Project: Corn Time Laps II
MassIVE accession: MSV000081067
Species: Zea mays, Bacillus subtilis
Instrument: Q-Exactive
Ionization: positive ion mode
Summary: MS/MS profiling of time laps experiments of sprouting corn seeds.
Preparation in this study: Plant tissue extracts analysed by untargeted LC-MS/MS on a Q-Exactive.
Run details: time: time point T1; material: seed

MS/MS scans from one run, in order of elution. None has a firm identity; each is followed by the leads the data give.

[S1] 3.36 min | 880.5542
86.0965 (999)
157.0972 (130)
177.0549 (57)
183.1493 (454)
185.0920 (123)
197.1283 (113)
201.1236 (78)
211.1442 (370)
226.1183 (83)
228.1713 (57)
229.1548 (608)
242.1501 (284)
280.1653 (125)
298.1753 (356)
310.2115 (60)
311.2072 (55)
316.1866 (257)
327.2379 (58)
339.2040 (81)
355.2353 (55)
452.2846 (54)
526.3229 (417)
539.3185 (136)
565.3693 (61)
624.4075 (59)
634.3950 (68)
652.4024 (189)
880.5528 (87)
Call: Tentative composition C42H74N9O11+.
Peaks:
- m/z 86.0965 C5H12N+
- m/z 157.0972 C7H13N2O2+
- m/z 177.0549 C10H9O3+
- m/z 183.1493 C10H19N2O+
- m/z 185.0920 C8H13N2O3+
- m/z 197.1283 C10H17N2O2+
- m/z 201.1236 C9H17N2O3+
- m/z 211.1442 C11H19N2O2+
- m/z 226.1183 C10H16N3O3+
- m/z 228.1713 C11H22N3O2+
- m/z 229.1548 C11H21N2O3+
- m/z 242.1501 C11H20N3O3+
- m/z 280.1653 C14H22N3O3+
- m/z 327.2379 C16H31N4O3+
- m/z 880.5528 C42H74N9O11+ precursor

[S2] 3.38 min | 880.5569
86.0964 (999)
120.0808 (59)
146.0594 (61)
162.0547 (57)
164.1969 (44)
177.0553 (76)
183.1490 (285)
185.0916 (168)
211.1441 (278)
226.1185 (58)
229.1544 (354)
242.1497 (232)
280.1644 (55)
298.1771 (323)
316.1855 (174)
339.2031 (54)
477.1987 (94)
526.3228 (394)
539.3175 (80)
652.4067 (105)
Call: Tentative composition C42H74N9O11+.
Peaks:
- m/z 86.0964 C5H12N+
- m/z 120.0808 C8H10N+
- m/z 146.0594 C9H8NO+
- m/z 162.0547 C9H8NO2+
- m/z 177.0553 C10H9O3+
- m/z 183.1490 C10H19N2O+
- m/z 185.0916 C8H13N2O3+
- m/z 211.1441 C11H19N2O2+
- m/z 226.1185 C10H16N3O3+
- m/z 229.1544 C11H21N2O3+
- m/z 242.1497 C11H20N3O3+

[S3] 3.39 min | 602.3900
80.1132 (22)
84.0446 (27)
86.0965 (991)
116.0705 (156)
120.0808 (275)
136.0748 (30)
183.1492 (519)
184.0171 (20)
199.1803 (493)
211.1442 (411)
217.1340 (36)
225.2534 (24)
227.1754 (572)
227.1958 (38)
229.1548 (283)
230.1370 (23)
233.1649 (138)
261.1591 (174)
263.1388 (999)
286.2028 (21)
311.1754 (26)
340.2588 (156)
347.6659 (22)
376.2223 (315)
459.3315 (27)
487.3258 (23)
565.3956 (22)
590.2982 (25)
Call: Fragments with one fitting formula: 120.0808 C8H10N+, 116.0705 C5H10NO2+, 86.0965 C5H12N+. Often a marker: 120.0808 (phenylalanine immonium), 86.0965 (leucine or isoleucine immonium); isomers are possible. No formula scored well. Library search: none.

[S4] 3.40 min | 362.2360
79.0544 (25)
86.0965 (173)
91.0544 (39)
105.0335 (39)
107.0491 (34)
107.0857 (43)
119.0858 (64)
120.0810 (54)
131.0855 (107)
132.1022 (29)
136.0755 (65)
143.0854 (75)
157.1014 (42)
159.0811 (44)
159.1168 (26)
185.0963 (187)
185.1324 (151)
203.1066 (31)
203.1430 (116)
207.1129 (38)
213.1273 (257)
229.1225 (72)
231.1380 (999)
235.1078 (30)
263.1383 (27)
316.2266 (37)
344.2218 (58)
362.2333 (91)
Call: Fragments with one fitting formula: 143.0854 C11H11+, 131.0855 C10H11+, 120.0810 C8H10N+, 119.0858 C9H11+, 86.0965 C5H12N+. Often a marker: 86.0965 (leucine or isoleucine immonium); isomers are possible. No formula scored well. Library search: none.

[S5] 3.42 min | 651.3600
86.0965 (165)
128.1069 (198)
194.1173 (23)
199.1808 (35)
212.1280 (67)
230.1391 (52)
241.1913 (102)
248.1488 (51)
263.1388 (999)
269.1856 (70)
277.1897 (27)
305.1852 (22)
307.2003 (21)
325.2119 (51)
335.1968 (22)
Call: Tentative composition C32H51N4O10+.
Peaks:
- m/z 86.0965 C5H12N+
- m/z 128.1069 C7H14NO+
- m/z 212.1280 C11H18NO3+
- m/z 230.1391 C11H20NO4+
- m/z 241.1913 C13H25N2O2+
- m/z 248.1488 C11H22NO5+
- m/z 263.1388 C14H19N2O3+
- m/z 269.1856 C14H25N2O3+
- m/z 325.2119 C17H29N2O4+

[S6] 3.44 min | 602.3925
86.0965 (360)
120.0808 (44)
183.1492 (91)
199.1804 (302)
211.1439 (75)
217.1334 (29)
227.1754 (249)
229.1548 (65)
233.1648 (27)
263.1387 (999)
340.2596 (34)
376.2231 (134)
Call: Likely formula C32H51N5O6 ([M+H]+, ion C32H52N5O6+). Likely class: Polypeptides. A better scan would help confirm this.
Peaks:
- m/z 86.0965 C5H12N+
- m/z 120.0808 C8H10N+
- m/z 183.1492 C10H19N2O+
- m/z 199.1804 C11H23N2O+
- m/z 211.1439 C11H19N2O2+
- m/z 227.1754 C12H23N2O2+
- m/z 229.1548 C11H21N2O3+
- m/z 263.1387 C14H19N2O3+
- m/z 376.2231 C20H30N3O4+

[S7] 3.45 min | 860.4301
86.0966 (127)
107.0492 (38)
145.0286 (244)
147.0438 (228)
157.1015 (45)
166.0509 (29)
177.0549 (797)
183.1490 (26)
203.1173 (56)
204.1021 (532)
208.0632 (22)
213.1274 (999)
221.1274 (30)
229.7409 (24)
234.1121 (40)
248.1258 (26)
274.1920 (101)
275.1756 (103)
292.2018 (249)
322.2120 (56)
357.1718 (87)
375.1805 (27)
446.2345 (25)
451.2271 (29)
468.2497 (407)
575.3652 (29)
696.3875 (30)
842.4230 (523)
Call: Neutral losses: H2O to 842.4230. Fragments with one fitting formula: 86.0966 C5H12N+. No formula scored well. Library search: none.

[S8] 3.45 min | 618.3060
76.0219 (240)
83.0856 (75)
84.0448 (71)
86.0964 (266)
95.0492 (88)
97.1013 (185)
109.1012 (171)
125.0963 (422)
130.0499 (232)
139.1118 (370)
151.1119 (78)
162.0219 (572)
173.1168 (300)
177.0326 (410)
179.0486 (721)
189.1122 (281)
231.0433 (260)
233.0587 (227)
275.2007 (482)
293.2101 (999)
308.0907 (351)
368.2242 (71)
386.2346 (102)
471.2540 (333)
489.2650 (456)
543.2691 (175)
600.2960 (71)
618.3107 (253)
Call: Tentative composition C28H48N3O10S+. A better scan would help confirm this.
Peaks:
- m/z 76.0219 C2H6NS+
- m/z 83.0856 C6H11+
- m/z 84.0448 C4H6NO+
- m/z 86.0964 C5H12N+
- m/z 95.0492 C6H7O+
- m/z 97.1013 C7H13+
- m/z 109.1012 C8H13+
- m/z 125.0963 C8H13O+
- m/z 130.0499 C5H8NO3+
- m/z 139.1118 C9H15O+
- m/z 151.1119 C10H15O+
- m/z 162.0219 C5H8NO3S+
- m/z 173.1168 C9H17O3+
- m/z 189.1122 C9H17O4+
- m/z 275.2007 C18H27O2+
- m/z 293.2101 C18H29O3+
- m/z 368.2242 C20H34NO3S+
- m/z 471.2540 C23H39N2O6S+
- m/z 489.2650 C23H41N2O7S+
- m/z 600.2960 C28H46N3O9S+ loss of H2O
- m/z 618.3107 C28H48N3O10S+ precursor

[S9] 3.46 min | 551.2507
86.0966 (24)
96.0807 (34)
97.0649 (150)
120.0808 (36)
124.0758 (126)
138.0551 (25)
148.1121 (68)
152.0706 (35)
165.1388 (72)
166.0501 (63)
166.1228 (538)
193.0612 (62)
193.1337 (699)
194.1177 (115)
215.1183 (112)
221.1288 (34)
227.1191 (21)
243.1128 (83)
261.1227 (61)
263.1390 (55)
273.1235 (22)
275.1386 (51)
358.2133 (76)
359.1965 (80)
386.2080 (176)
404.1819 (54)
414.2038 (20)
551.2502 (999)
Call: Tentative composition C29H35N4O7+.
Peaks:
- m/z 96.0807 C6H10N+
- m/z 97.0649 C6H9O+
- m/z 120.0808 C8H10N+
- m/z 124.0758 C7H10NO+
- m/z 148.1121 C10H14N+
- m/z 152.0706 C8H10NO2+
- m/z 165.1388 C10H17N2+
- m/z 166.0501 C8H8NO3+
- m/z 166.1228 C10H16NO+
- m/z 193.0612 C9H9N2O3+
- m/z 193.1337 C11H17N2O+
- m/z 194.1177 C11H16NO2+
- m/z 215.1183 C13H15N2O+
- m/z 221.1288 C12H17N2O2+
- m/z 243.1128 C14H15N2O2+
- m/z 261.1227 C14H17N2O3+
- m/z 263.1390 C14H19N2O3+
- m/z 275.1386 C15H19N2O3+
- m/z 358.2133 C20H28N3O3+
- m/z 359.1965 C20H27N2O4+
- m/z 386.2080 C21H28N3O4+
- m/z 404.1819 C20H26N3O6+
- m/z 551.2502 C29H35N4O7+ precursor

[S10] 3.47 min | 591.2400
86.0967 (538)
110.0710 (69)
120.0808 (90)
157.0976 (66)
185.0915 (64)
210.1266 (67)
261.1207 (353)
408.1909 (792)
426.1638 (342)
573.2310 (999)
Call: Neutral losses: H2O to 573.2310. Fragments with one fitting formula: 120.0808 C8H10N+, 110.0710 C5H8N3+, 86.0967 C5H12N+. Often a marker: 86.0967 (leucine or isoleucine immonium); isomers are possible. Ranked ion formulas (unconfirmed): C26H35N6O10+ (100% of fragment height). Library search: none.

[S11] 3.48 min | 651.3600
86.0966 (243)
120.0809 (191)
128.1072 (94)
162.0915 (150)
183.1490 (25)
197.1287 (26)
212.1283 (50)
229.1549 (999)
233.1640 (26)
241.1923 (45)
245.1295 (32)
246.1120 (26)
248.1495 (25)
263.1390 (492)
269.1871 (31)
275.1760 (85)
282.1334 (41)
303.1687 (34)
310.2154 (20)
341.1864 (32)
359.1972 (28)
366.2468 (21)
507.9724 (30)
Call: Fragments with one fitting formula: 128.1072 C7H14NO+, 120.0809 C8H10N+, 86.0966 C5H12N+. Often a marker: 120.0809 (phenylalanine immonium), 86.0966 (leucine or isoleucine immonium); isomers are possible. No formula scored well. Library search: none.

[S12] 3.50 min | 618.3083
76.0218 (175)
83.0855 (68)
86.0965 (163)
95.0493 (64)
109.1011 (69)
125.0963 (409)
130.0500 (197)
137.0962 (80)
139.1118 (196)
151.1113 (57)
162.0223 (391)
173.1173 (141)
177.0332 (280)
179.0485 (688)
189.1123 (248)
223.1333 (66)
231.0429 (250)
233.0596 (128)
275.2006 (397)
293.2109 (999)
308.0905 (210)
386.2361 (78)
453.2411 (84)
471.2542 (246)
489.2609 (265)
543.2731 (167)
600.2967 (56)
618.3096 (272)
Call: Tentative composition C28H48N3O10S+. A better scan would help confirm this.
Peaks:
- m/z 76.0218 C2H6NS+
- m/z 83.0855 C6H11+
- m/z 86.0965 C5H12N+
- m/z 95.0493 C6H7O+
- m/z 109.1011 C8H13+
- m/z 125.0963 C8H13O+
- m/z 130.0500 C5H8NO3+
- m/z 137.0962 C9H13O+
- m/z 139.1118 C9H15O+
- m/z 151.1113 C10H15O+
- m/z 162.0223 C5H8NO3S+
- m/z 173.1173 C9H17O3+
- m/z 189.1123 C9H17O4+
- m/z 223.1333 C13H19O3+
- m/z 275.2006 C18H27O2+
- m/z 293.2109 C18H29O3+
- m/z 471.2542 C23H39N2O6S+
- m/z 543.2731 C26H43N2O8S+ loss of C2H5NO2
- m/z 600.2967 C28H46N3O9S+ loss of H2O
- m/z 618.3096 C28H48N3O10S+ precursor

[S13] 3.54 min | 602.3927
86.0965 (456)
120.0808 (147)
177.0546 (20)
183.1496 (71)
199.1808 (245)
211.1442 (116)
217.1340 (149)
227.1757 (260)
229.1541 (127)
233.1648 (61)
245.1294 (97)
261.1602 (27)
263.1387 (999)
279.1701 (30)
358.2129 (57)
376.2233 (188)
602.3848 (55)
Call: Likely formula C32H51N5O6 ([M+H]+, ion C32H52N5O6+). A better scan would help confirm this.
Peaks:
- m/z 86.0965 C5H12N+
- m/z 120.0808 C8H10N+
- m/z 183.1496 C10H19N2O+
- m/z 199.1808 C11H23N2O+
- m/z 211.1442 C11H19N2O2+
- m/z 217.1340 C13H17N2O+
- m/z 227.1757 C12H23N2O2+
- m/z 229.1541 C11H21N2O3+
- m/z 233.1648 C14H21N2O+
- m/z 245.1294 C14H17N2O2+
- m/z 263.1387 C14H19N2O3+
- m/z 358.2129 C20H28N3O3+
- m/z 376.2233 C20H30N3O4+
- m/z 602.3848 C32H52N5O6+ precursor

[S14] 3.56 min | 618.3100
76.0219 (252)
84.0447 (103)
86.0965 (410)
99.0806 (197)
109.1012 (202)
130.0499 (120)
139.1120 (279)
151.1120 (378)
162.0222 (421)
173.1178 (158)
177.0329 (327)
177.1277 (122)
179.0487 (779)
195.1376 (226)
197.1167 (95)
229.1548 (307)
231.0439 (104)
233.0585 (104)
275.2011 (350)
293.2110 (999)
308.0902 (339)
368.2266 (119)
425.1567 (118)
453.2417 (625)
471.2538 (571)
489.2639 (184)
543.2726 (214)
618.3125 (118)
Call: Likely formula C28H47N3O10S ([M+H]+, ion C28H48N3O10S+).
Chance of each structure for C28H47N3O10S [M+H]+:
- CCCCCC(O)C(C=CC(=O)CCCCCCCC(=O)O)SCC(NC(=O)CCC(N)C(=O)O)C(=O)NCC(=O)O (in silico) 0.11
- none of these 0.89
Peaks:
- m/z 76.0219 C2H6NS+
- m/z 84.0447 C4H6NO+
- m/z 86.0965 C5H12N+
- m/z 99.0806 C6H11O+
- m/z 109.1012 C8H13+
- m/z 130.0499 C5H8NO3+
- m/z 139.1120 C9H15O+
- m/z 151.1120 C10H15O+
- m/z 162.0222 C5H8NO3S+
- m/z 173.1178 C9H17O3+
- m/z 177.1277 C12H17O+
- m/z 195.1376 C12H19O2+
- m/z 197.1167 C11H17O3+
- m/z 229.1548 C11H21N2O3+
- m/z 275.2011 C18H27O2+
- m/z 293.2110 C18H29O3+
- m/z 471.2538 C23H39N2O6S+
- m/z 489.2639 C23H41N2O7S+
- m/z 543.2726 C26H43N2O8S+ loss of C2H5NO2
- m/z 618.3125 C28H48N3O10S+ precursor

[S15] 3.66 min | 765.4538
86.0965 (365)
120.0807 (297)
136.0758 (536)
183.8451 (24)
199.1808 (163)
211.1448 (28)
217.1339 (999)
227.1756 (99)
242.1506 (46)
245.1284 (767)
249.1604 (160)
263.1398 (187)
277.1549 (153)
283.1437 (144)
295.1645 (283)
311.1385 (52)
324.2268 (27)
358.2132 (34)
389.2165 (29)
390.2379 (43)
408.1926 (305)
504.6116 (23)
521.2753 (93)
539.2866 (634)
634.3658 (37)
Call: Tentative composition C41H61N6O8+.
Peaks:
- m/z 86.0965 C5H12N+
- m/z 120.0807 C8H10N+
- m/z 136.0758 C8H10NO+
- m/z 199.1808 C11H23N2O+
- m/z 217.1339 C13H17N2O+
- m/z 227.1756 C12H23N2O2+
- m/z 242.1506 C11H20N3O3+
- m/z 245.1284 C14H17N2O2+
- m/z 249.1604 C14H21N2O2+
- m/z 263.1398 C14H19N2O3+
- m/z 277.1549 C15H21N2O3+
- m/z 283.1437 C17H19N2O2+
- m/z 295.1645 C15H23N2O4+
- m/z 311.1385 C18H19N2O3+
- m/z 390.2379 C21H32N3O4+
- m/z 408.1926 C23H26N3O4+
- m/z 521.2753 C29H37N4O5+
- m/z 539.2866 C29H39N4O6+

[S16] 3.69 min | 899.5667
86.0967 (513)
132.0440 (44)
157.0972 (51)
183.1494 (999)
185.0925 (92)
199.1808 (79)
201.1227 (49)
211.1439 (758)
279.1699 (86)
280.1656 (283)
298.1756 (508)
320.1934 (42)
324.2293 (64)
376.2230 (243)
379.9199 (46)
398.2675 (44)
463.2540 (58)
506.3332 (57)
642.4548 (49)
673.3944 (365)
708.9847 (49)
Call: Likely formula C46H74N8O10 ([M+H]+, ion C46H75N8O10+).
Peaks:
- m/z 86.0967 C5H12N+
- m/z 132.0440 C8H6NO+
- m/z 157.0972 C7H13N2O2+
- m/z 183.1494 C10H19N2O+
- m/z 185.0925 C8H13N2O3+
- m/z 199.1808 C11H23N2O+
- m/z 201.1227 C9H17N2O3+
- m/z 211.1439 C11H19N2O2+
- m/z 279.1699 C15H23N2O3+
- m/z 280.1656 C14H22N3O3+
- m/z 320.1934 C12H26N5O5+
- m/z 324.2293 C17H30N3O3+

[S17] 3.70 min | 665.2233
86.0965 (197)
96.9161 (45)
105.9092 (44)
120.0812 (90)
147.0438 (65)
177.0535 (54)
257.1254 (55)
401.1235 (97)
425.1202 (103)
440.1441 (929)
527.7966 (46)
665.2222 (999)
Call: Fragments with one fitting formula: 120.0812 C8H10N+, 86.0965 C5H12N+. Often a marker: 86.0965 (leucine or isoleucine immonium); isomers are possible. No formula scored well. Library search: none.

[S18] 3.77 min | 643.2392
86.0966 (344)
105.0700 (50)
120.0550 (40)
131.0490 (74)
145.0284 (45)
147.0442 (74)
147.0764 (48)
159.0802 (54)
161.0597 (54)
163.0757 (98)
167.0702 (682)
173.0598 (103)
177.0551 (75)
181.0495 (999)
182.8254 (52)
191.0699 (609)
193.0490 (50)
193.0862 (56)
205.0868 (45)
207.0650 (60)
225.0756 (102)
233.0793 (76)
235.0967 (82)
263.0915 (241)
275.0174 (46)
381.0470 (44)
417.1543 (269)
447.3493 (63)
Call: Fragments with one fitting formula: 105.0700 C8H9+, 86.0966 C5H12N+. Often a marker: 86.0966 (leucine or isoleucine immonium); isomers are possible. No formula scored well. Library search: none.

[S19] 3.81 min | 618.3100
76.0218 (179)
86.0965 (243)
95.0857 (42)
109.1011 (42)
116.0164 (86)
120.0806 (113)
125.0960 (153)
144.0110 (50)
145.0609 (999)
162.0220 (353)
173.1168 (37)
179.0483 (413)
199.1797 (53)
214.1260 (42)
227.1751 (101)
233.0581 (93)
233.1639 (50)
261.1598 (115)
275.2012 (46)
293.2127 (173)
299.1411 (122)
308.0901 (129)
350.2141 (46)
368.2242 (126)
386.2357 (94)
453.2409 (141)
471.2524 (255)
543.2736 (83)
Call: Tentative composition C28H48N3O10S+.
Peaks:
- m/z 76.0218 C2H6NS+
- m/z 86.0965 C5H12N+
- m/z 95.0857 C7H11+
- m/z 109.1011 C8H13+
- m/z 116.0164 C4H6NOS+
- m/z 120.0806 C8H10N+
- m/z 125.0960 C8H13O+
- m/z 144.0110 C5H6NO2S+
- m/z 145.0609 C5H9N2O3+
- m/z 162.0220 C5H8NO3S+
- m/z 199.1797 C11H23N2O+
- m/z 214.1260 C11H20NOS+
- m/z 227.1751 C12H23N2O2+
- m/z 233.0581 C8H13N2O4S+
- m/z 233.1639 C14H21N2O+
- m/z 261.1598 C15H21N2O2+
- m/z 275.2012 C18H27O2+
- m/z 299.1411 C14H23N2O3S+
- m/z 350.2141 C20H32NO2S+
- m/z 368.2242 C20H34NO3S+
- m/z 386.2357 C20H36NO4S+
- m/z 471.2524 C23H39N2O6S+
- m/z 543.2736 C26H43N2O8S+ loss of C2H5NO2
